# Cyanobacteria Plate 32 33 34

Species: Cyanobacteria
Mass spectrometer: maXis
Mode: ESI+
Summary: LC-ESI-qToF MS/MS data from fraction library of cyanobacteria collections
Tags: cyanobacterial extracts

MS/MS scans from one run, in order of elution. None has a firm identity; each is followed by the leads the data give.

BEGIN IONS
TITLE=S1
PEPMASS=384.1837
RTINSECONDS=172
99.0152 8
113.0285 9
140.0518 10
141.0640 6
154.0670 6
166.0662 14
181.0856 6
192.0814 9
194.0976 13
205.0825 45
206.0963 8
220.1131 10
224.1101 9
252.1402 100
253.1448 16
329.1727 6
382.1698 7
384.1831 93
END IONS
Precursor loses C5H8O4 to 252.1402. By mass alone: 166.0662 C12H8N+.

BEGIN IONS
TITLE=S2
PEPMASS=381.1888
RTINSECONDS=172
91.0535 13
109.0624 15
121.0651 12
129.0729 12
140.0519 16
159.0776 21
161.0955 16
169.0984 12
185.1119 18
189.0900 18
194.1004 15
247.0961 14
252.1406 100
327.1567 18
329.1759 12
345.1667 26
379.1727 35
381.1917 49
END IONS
Precursor loses 2 H2O to 345.1667, 3 H2O to 327.1567. By mass alone: 121.0651 C8H9O+, 91.0535 C7H7+.

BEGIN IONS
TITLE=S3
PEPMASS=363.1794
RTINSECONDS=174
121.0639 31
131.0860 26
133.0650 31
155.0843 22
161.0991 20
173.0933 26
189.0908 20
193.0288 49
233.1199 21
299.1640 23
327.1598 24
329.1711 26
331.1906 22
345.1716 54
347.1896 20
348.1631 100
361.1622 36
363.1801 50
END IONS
Best ion formula, uncertain: C20H27O6+. This spectrum alone may not be enough to confirm it. Confidence 0.73.
Fragment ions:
121.0639 C8H9O+
131.0860 C10H11+
133.0650 C9H9O+
155.0843 C12H11+
189.0908 C12H13O2+
299.1640 C19H23O3+ (CH2O2 + H2O lost)
327.1598 C20H23O4+ (2 H2O lost)
345.1716 C20H25O5+ (H2O lost)
363.1801 C20H27O6+ precursor

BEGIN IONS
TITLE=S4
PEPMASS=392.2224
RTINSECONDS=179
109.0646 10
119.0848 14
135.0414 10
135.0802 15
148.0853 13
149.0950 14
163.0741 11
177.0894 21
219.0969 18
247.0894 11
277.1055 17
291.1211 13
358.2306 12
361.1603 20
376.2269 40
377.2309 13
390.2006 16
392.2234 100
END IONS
By mass alone: 119.0848 C9H11+.

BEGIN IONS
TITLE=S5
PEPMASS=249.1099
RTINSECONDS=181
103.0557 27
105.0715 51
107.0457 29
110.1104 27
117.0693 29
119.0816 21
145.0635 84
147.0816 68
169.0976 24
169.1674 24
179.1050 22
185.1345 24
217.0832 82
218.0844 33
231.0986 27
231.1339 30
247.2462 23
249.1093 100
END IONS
Best ion formula, uncertain: C12H18NaO4+. This scan alone may not settle the call.

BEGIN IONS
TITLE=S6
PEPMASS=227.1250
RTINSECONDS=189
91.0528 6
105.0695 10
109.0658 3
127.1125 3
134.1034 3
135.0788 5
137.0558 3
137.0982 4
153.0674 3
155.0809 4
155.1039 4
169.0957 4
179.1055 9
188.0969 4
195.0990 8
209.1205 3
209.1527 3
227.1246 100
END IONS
Best ion formula, uncertain: C10H20NaO4+. This scan alone may not settle the call.

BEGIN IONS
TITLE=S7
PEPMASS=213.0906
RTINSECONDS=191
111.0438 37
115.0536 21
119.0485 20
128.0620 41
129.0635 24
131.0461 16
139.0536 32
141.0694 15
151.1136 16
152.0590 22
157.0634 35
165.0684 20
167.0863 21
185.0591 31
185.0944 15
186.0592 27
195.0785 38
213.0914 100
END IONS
Composition C14H13O2+; not identified further.

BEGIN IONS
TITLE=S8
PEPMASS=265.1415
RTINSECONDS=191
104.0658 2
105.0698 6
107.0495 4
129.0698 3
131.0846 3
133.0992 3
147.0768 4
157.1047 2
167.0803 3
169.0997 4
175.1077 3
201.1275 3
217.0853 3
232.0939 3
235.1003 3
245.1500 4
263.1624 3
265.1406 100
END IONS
Best ion formula, uncertain: C13H22NaO4+.
